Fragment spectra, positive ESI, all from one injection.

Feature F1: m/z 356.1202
84.043;6.9 | 87.049;7.1 | 137.055;6.6 <C3H9N2O4+> | 146.063;6.8 | 150.057;7.2 | 153.043;10.4 | 163.037;5.7 | 178.072;100.0 <C7H8N5O+ (C6H10O6 lost)> | 179.075;17.2 | 216.129;6.1 | 219.115;5.8 | 224.081;8.0 | 226.057;6.2 <C7H8N5O4+ (C6H10O3 lost)> | 240.134;5.9 <C11H18N3O3+ (C2N2O4 lost)>
ID: [M+H]+ of C13H17N5O7; best candidate, uncertain: CC(Nc1nc(O)c2ncn(C3OC(CO)C(O)C3O)c2n1)C(=O)O. RT 150 s.
Structure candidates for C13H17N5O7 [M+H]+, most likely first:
- CC(Nc1nc(O)c2ncn(C3OC(CO)C(O)C3O)c2n1)C(=O)O (57%)
- other (43%)

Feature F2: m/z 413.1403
120.067;3.2 | 136.062;100.0 <C5H6N5+ protonated adenine> | 137.059;3.4 | 162.042;39.5 <C8H6N2O2+•> | 184.071;3.3 | 281.098;11.7 <C10H13N6O4+ from *n1cnc2c(NC(=O)NC(C(=O)O)C(C)O)ncnc21>
ID: [M+H]+ of C15H20N6O8, probably N6-Threonylcarbamoyladenosine, CC(O)C(NC(=O)Nc1ncnc2c1ncn2C1OC(CO)C(O)C1O)C(=O)O. Class: Purine nucleosides. RT 171 s.
Structure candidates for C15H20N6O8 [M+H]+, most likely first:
- N6-Threonylcarbamoyladenosine, CC(O)C(NC(=O)Nc1ncnc2c1ncn2C1OC(CO)C(O)C1O)C(=O)O (73%)
- other (27%)

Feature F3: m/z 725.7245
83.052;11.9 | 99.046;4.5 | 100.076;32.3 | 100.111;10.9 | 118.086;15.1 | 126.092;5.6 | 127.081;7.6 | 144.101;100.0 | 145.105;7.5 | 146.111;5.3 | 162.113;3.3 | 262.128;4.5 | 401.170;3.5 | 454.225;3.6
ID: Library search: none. Formula: undetermined. Low-mass fragments fit 126.092 C7H12NO+, 118.086 C5H12NO2+, 100.111 C6H14N+, 100.076 C5H10NO+. RT 180 s.

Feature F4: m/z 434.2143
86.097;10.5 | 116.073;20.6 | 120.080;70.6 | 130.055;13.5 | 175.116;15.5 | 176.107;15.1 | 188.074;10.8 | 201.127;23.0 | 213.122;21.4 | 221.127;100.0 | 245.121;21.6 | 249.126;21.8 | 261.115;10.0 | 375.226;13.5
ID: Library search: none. Formula: undetermined. Low-mass fragments fit 120.080 C8H10N+, 86.097 C5H12N+. Often a marker: 120.080 (phenylalanine immonium); isomers are possible. RT 192 s.

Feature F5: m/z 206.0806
91.055;13.8 | 103.054;5.4 <C8H7+ (C3H5NO3 lost)> | 115.054;14.8 <C9H7+ (C2H5NO3 lost)> | 117.056;12.4 | 118.064;29.5 <C8H8N+ (C3H4O3 lost)> | 121.029;5.8 <C7H5O2+ (C4H7NO lost)> | 130.065;100.0 <C9H8N+ (C2H4O3 lost)> | 131.066;7.8 | 132.082;10.0 | 142.061;5.3 | 143.074;12.3 | 144.081;5.4 <C10H10N+ (CH2O3 lost)> | 146.070;5.9 | 170.057;6.3
ID: [M+H]+ of C11H11NO3; best candidate, uncertain: Indolelactic acid, O=C(O)C(O)Cc1c[nH]c2ccccc12. RT 197 s.
Structure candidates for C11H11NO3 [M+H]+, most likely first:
- Indolelactic acid, O=C(O)C(O)Cc1c[nH]c2ccccc12 (64%)
- 2-hydroxy-3-(1H-indol-6-yl)propanoic acid, O=C(O)C(O)Cc1ccc2cc[nH]c2c1 (10%)
- 2-hydroxy-3-(1H-indol-5-yl)propanoic acid, O=C(O)C(O)Cc1ccc2[nH]ccc2c1 (5%)
- other (21%)

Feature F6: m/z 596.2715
110.072;26.3 | 156.076;63.9 | 167.066;13.3 | 177.054;100.0 <C10H9O3+> | 178.055;21.3 | 187.111;11.9 <C13H15O+> | 265.149;20.6 | 266.155;12.7 <C18H20NO+> | 291.128;17.5 | 391.092;13.4 | 439.088;12.4 <C19H19O12+ (C10H23N lost)> | 440.093;12.4 <C19H20O12+•> | 493.285;17.0 | 541.150;12.4
ID: Best ion formula, uncertain: C29H42NO12+. This spectrum alone may not be enough to confirm it. RT 205 s.

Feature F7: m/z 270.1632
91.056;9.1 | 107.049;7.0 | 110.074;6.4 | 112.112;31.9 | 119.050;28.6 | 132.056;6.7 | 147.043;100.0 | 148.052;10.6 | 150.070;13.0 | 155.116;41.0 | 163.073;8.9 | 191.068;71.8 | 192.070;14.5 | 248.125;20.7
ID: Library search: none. Formula: undetermined. Low-mass fragments fit 112.112 C7H14N+, 107.049 C7H7O+. RT 234 s.

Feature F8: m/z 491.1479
120.082;9.5 | 136.074;10.4 | 145.030;31.2 | 146.036;12.9 | 147.045;55.8 | 162.055;11.2 <C9H8NO2+> | 166.041;10.8 | 177.055;100.0 <C10H9O3+> | 199.144;11.4 <C10H19N2O2+> | 213.123;12.1 <C10H17N2O3+> | 227.001;10.3 <C9H7O5S+> | 234.161;9.1 | 248.121;9.4 | 258.064;9.1 <C7H16NO7S+>
ID: Best ion formula, uncertain: C23H27N2O8S+. This scan alone may not settle the call. RT 237 s.

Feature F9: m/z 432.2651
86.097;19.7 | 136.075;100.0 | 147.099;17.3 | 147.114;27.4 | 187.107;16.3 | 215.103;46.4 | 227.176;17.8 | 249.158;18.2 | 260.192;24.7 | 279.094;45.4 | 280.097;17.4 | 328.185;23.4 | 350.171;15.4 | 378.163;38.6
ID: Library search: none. Formula: undetermined. Low-mass fragments fit 86.097 C5H12N+. RT 237 s.

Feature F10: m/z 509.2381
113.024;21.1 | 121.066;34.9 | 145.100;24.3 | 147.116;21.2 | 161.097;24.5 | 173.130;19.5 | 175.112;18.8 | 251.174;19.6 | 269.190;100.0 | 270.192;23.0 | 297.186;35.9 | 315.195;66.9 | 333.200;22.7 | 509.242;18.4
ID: Best ion formula, uncertain: C26H37O10+. This scan alone may not settle the call. RT 269 s.

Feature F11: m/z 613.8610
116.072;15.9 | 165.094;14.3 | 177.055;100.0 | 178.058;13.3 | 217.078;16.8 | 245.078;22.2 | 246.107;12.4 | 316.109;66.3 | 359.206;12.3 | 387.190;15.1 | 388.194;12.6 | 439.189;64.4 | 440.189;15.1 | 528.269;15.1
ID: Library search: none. Formula: undetermined. RT 293 s.

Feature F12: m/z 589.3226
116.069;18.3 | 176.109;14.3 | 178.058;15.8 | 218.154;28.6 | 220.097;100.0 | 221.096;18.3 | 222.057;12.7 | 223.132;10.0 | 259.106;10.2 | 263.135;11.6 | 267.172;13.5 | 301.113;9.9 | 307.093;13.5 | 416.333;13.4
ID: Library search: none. Formula: undetermined. RT 309 s.

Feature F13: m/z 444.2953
84.048;11.9 | 85.032;11.5 | 95.085;9.5 <C7H11+> | 102.049;24.4 | 122.058;9.7 | 130.051;100.0 <C5H8NO3+> | 138.089;12.4 | 145.028;11.7 <C9H5O2+> | 148.060;60.4 <C5H10NO4+> | 159.117;12.7 | 177.055;16.3 <C10H9O3+> | 205.127;8.8 | 205.148;12.6 | 227.140;8.3
ID: [M+H]+ of C23H41NO7; a weak lead is 2-(17-carboxyheptadecanoylamino)pentanedioic acid, O=C(O)CCCCCCCCCCCCCCCCC(=O)NC(CCC(=O)O)C(=O)O or something close to it. Class: Carboxylic acids and derivatives. RT 311 s.
Structure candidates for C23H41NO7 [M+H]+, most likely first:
- 2-(17-carboxyheptadecanoylamino)pentanedioic acid, O=C(O)CCCCCCCCCCCCCCCCC(=O)NC(CCC(=O)O)C(=O)O (67%)
- other (33%)

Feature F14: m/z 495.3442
84.081;14.7 <C5H10N+> | 85.029;18.0 <C4H5O2+> | 123.047;33.1 | 128.072;20.9 | 128.105;19.9 | 183.184;54.2 | 192.139;18.0 <C12H18NO+> | 210.150;24.2 | 255.171;100.0 <C13H23N2O3+> | 256.167;21.9 | 320.223;30.1 <C19H30NO3+ (C8H17NO3 lost)> | 333.243;30.0 <C21H33O3+ (C6H14N2O3 lost)> | 334.236;17.0 <C20H32NO3+ (C7H15NO3 lost)> | 432.306;19.9
ID: Best ion formula, uncertain: C27H47N2O6+. This scan alone may not settle the call. RT 340 s.

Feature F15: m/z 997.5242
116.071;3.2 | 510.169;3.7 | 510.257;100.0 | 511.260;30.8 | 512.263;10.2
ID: C52H74N6NaO12+; most likely C26H37N3O6 as [2M+Na]+. No structure assigned. Class: Carboxylic acids and derivatives. Another ion of the same compound would help confirm this. RT 341 s.

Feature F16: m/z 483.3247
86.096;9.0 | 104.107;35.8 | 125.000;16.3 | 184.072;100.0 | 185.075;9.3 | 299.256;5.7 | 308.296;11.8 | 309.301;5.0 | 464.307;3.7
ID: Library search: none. Formula: undetermined. Low-mass fragments fit 104.107 C5H14NO+, 86.096 C5H12N+. Often a marker: 104.107 (choline); isomers are possible. RT 382 s.

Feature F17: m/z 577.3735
97.066;37.8 | 109.065;29.7 <C7H9O+> | 141.019;76.2 <C6H5O4+> | 145.100;11.8 <C11H13+> | 203.141;15.5 | 217.157;13.3 | 257.191;34.2 <C18H25O+> | 258.191;14.2 | 271.203;26.4 <C19H27O+> | 365.319;19.7 <C27H41+> | 383.330;100.0 <C27H43O+ (C6H10O7 lost)> | 384.333;29.4 | 401.336;25.0 | 402.345;11.7
ID: C33H53O8+; most likely C33H52O8 as [M+H]+. No structure assigned. Class: Steroids and steroid derivatives. RT 392 s.

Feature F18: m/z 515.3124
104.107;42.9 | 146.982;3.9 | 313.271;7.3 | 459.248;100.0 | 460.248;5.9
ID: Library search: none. Formula: undetermined. Mass differences fit C4H8 to 459.248. Low-mass fragments fit 104.107 C5H14NO+. Often a marker: 104.107 (choline); isomers are possible. RT 402 s.

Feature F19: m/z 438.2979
89.035;6.1 | 93.074;5.8 | 98.989;9.4 | 105.070;7.0 <C8H9+> | 126.128;6.5 <C8H16N+> | 131.082;8.1 | 133.102;7.3 <C10H13+> | 137.098;6.2 | 155.013;8.2 | 231.097;6.3 | 231.137;6.8 <C15H19O2+> | 266.283;100.0 <C18H36N+ (C3H9O6P lost)> | 267.287;33.9 | 284.299;10.5
ID: Tentatively the lipid LPE O-16:1 (C21H44NO6P, [M+H]+). RT 404 s.

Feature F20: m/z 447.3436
123.076;8.9 | 141.067;5.4 | 145.106;7.9 | 151.075;100.0 <C9H11O2+> | 152.055;4.8 | 152.081;7.2 | 161.078;6.1 | 175.109;5.5 | 176.077;5.3 | 177.070;5.8 <C14H9+> | 191.103;41.7 | 205.122;11.5 <C13H17O2+> | 444.351;5.5
ID: Ion formula C28H47O4+; adduct and structure open. This scan alone may not settle the call. RT 433 s.
Structure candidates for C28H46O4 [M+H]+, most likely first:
- 13'-Carboxy-gamma-tocopherol, Cc1c(O)cc2c(c1C)OC(C)(CCCC(C)CCCC(C)CCCC(C)C(=O)O)CC2 (11%)
- other (89%)

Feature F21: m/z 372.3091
85.029;100.0 <C4H5O2+> | 107.045;5.4 | 117.073;5.2 | 144.102;43.1 <C7H14NO2+> | 174.061;5.1 | 252.170;6.8
ID: Best ion formula, uncertain: C21H42NO4+. Class: Fatty Acyls. RT 436 s.

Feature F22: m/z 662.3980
196.133;10.0 <C11H18NO2+> | 279.243;5.3 <C17H31N2O+> | 309.113;6.2 <C19H17O4+> | 309.241;25.1 | 321.199;5.7 | 327.250;5.8 <C17H36NaO4+> | 328.288;6.4 | 371.353;5.6 | 377.265;100.0 | 378.272;25.7 | 644.462;6.3 | 660.440;7.3 | 660.484;5.5 | 662.403;41.8 <precursor>
ID: [M+Na]+ of C33H57N3O9; a weak lead is Enniatin B, CC(C)C1OC(=O)C(C(C)C)N(C)C(=O)C(C(C)C)OC(=O)C(C(C)C)N(C)C(=O)C(C(C)C)OC(=O)C(C(C)C)N(C)C1=O or something close to it. This scan alone may not settle the call. RT 467 s.
Structure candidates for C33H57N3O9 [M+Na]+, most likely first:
- Enniatin B, CC(C)C1OC(=O)C(C(C)C)N(C)C(=O)C(C(C)C)OC(=O)C(C(C)C)N(C)C(=O)C(C(C)C)OC(=O)C(C(C)C)N(C)C1=O (23%)
- CCC(C)C1OC(=O)C(C(C)C)N(C)C(=O)C(C(C)C)OC(=O)C(C(C)C)N(C)C(=O)C(C(C)C)OC(=O)C(C(C)C)NC1=O (3%)
- other (74%)

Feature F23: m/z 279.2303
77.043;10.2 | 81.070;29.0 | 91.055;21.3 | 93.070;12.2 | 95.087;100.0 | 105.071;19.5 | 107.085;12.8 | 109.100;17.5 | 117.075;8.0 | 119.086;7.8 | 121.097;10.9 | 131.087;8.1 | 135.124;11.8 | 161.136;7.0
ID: Ion formula C18H31O2+; adduct and structure open. This scan alone may not settle the call. Much of the strong signal is not assigned to this ion. RT 473 s.

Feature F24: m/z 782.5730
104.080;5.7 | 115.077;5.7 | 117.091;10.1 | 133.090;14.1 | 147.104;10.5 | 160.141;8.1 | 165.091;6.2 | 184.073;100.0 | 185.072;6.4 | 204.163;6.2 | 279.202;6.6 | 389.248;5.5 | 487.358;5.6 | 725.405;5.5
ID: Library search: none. Formula: undetermined. Low-mass fragments fit 165.091 C10H13O2+, 117.091 C6H13O2+. RT 563 s.

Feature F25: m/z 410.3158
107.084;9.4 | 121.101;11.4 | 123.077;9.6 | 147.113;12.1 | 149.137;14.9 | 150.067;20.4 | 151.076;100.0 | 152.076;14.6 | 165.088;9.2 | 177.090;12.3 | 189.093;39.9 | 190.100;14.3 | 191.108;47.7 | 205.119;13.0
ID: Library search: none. Formula: undetermined. Low-mass fragments fit 151.076 C9H11O2+, 121.101 C9H13+. RT 575 s.

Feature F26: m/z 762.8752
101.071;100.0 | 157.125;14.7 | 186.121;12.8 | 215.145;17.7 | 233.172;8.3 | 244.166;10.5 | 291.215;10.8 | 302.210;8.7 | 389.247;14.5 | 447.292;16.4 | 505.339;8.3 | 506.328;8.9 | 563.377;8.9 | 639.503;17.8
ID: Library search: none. Formula: undetermined. Low-mass fragments fit 101.071 C4H9N2O+. RT 706 s.

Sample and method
Organism or sample type: Mus musculus
Mass spectrometer: maXis
Preparation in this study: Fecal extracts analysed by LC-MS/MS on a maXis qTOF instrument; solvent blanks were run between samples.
Material: feces
Method: maXis qTOF, LC-MS/MS
Treatment: antibiotics (ampicillin, vancomycin, neomycin, metronidazole) and bile acid gavage
Time: 48 hours
Data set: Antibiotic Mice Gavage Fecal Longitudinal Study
